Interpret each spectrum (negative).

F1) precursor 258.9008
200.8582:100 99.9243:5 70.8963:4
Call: Reads as inorganic or metal-containing ion. A better scan would help confirm this. RT 591 s. CE 21.5.

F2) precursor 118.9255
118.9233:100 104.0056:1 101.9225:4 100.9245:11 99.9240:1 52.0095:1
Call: Reads as inorganic or metal-containing ion. The spectrum may be mixed. RT 591 s. CE 21.5.

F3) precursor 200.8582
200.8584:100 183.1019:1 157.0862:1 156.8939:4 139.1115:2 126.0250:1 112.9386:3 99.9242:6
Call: Reads as inorganic or metal-containing ion. RT 591 s. CE 21.5.

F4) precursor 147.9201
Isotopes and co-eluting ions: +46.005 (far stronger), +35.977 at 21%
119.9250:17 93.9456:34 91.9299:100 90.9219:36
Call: Reads as inorganic or metal-containing ion. RT 592 s. CE 21.5.

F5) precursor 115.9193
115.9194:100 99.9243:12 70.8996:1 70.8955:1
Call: Reads as inorganic or metal-containing ion. A better scan would help confirm this. RT 592 s. CE 21.5.

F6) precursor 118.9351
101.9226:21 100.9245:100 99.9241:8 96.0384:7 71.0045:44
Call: Reads as inorganic or metal-containing ion. The spectrum may be mixed. RT 593 s. CE 21.5.

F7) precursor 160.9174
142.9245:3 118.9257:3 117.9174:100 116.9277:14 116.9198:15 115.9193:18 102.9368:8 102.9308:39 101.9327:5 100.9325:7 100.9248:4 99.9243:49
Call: Reads as inorganic or metal-containing ion. The spectrum may be mixed. RT 593 s. CE 21.5.

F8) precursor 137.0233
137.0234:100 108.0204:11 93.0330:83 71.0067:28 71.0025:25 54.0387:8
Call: Reads as inorganic or metal-containing ion. A better scan would help confirm this. The spectrum may be mixed. RT 593 s. CE 21.5.

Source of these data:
Sample origin: Solanum lycopersicum
Mass spectrometer: Thermo Q Exactive Plus Orbitrap
Study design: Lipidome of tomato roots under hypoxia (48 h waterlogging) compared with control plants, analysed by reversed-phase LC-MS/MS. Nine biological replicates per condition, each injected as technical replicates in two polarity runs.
Treatment: control (no waterlogging)
Strain: Moneymaker
Method: C30 reversed phase, negative mode
Extract: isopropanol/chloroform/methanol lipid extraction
Material: roots
Title: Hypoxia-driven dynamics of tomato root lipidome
